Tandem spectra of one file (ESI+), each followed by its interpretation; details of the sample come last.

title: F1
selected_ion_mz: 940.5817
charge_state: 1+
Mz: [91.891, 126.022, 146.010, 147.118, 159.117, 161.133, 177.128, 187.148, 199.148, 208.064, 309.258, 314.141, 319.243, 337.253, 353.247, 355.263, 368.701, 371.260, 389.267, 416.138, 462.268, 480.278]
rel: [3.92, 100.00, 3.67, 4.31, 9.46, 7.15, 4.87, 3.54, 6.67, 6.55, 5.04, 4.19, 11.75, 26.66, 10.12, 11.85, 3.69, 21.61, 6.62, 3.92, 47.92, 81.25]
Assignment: Low-mass fragments fit 161.133 C12H17+, 159.117 C12H15+. Observed at 4.6 min.

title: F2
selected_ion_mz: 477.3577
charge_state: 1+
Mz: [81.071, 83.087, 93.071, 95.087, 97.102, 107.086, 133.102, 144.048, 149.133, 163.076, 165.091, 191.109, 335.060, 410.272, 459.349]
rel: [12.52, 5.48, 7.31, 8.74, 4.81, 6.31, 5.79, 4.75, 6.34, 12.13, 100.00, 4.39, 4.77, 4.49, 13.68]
assignment: ["C6H9+", null, "C7H9+", "C7H11+", "C7H13+", "C8H11+", "C10H13+", null, "C11H17+", "C10H11O2+", "C10H13O2+", null, null, null, "C29H47O4+ (loss of H2O)"]
Assignment: Ion C29H49O5+, likely [M+H]+ of C29H48O5; structure open. Confidence 0.88. Observed at 7.5 min.
Candidates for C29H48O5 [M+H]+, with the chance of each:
- 30% CC1=C(C)C(=O)C(CCC(C)(O)CCCC(C)CCCC(C)CCCC(C)C(=O)O)=C(C)C1=O
- 70% not listed

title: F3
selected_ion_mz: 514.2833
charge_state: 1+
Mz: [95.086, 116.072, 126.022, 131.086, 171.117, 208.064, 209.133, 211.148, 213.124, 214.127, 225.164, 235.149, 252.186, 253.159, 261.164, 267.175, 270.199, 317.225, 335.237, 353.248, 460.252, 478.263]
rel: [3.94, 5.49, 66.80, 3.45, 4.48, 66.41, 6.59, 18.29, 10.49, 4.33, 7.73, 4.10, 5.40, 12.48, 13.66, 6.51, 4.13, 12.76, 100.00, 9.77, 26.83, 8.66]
assignment: [null, "C5H10NO2+", "C2H8NO3S+", null, "C13H15+", "C7H14NO4S+", "C16H17+", "C16H19+", null, null, "C17H21+", "C18H19+", null, "C18H21O+", "C20H21+", "C19H23O+", null, null, "C24H31O+ (loss of C2H13NO6S)", "C24H33O2+ (loss of C2H11NO5S)", "C26H38NO4S+ (loss of 3 H2O)", "C26H40NO5S+ (loss of 2 H2O)"]
Assignment: Tentatively 7-oxo-taurodeoxycholate, CC(CCC(=O)NCCS(=O)(=O)O)C1CCC2C3C(=O)CC4CC(O)CCC4(C)C3CC(O)C12C or a related isomer (C26H43NO7S, [M+H]+). Likely class: Steroids and steroid derivatives. Confidence 0.52. Observed at 3.9 min.
Candidates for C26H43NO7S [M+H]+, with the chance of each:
- 32% 7-oxo-taurodeoxycholate, CC(CCC(=O)NCCS(=O)(=O)O)C1CCC2C3C(=O)CC4CC(O)CCC4(C)C3CC(O)C12C
- 68% not listed

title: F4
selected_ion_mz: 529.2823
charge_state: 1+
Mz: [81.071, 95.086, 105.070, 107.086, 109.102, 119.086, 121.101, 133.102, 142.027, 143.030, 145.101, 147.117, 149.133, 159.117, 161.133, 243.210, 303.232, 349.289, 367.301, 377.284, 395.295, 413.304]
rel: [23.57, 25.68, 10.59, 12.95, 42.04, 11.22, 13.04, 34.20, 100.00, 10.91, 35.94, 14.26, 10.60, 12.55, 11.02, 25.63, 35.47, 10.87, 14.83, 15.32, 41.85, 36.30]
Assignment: Low-mass fragments fit 161.133 C12H17+, 159.117 C12H15+, 149.133 C11H17+, 147.117 C11H15+, 145.101 C11H13+, 133.102 C10H13+, 119.086 C9H11+, 109.102 C8H13+, 107.086 C8H11+, 105.070 C8H9+, 95.086 C7H11+, 81.071 C6H9+. Observed at 5.5 min.

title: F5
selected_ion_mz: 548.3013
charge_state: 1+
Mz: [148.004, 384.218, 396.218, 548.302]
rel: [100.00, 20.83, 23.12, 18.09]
assignment: [null, "C18H35NNaO4S+ (loss of C10H12O2)", "C19H35NNaO4S+ (loss of C9H12O2)", "C28H47NNaO6S+ precursor"]
Assignment: Ion C28H47NNaO6S+, likely [M+Na]+ of C28H47NO6S; structure open. Likely class: Prenol lipids. Another ion of the same compound would help confirm this. Confidence 0.83. Observed at 7.8 min.

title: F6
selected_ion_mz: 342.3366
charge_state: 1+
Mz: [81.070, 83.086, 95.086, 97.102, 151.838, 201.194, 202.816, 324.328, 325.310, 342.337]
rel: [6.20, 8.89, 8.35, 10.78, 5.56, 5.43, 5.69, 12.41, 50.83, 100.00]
assignment: ["C6H9+", "C6H11+", "C7H11+", "C7H13+", null, null, null, "C21H42NO+ (loss of H2O)", "C21H41O2+ (loss of NH3)", "C21H44NO2+ precursor"]
Assignment: Tentatively NAE 19:0, CCCCCCCCCCCCCCCCCCC(=O)NCCO or a related isomer (C21H43NO2, [M+H]+). Confidence 0.52. Observed at 7.6 min.
Candidates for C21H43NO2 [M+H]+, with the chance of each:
- 52% NAE 19:0, CCCCCCCCCCCCCCCCCCC(=O)NCCO
- 5% N-(3-hydroxypropyl)octadecanamide, CCCCCCCCCCCCCCCCCC(=O)NCCCO
- 43% not listed

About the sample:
Organism: Mus musculus
Acquired on: Q Exactive
Treatment: normal diet (control)
Time: day 68
Material: feces
Extract: methanol-water (4:1)
Method: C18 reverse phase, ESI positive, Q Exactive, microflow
Health: healthy
Data set: 09182020 Mouse diet study microflow
Keywords: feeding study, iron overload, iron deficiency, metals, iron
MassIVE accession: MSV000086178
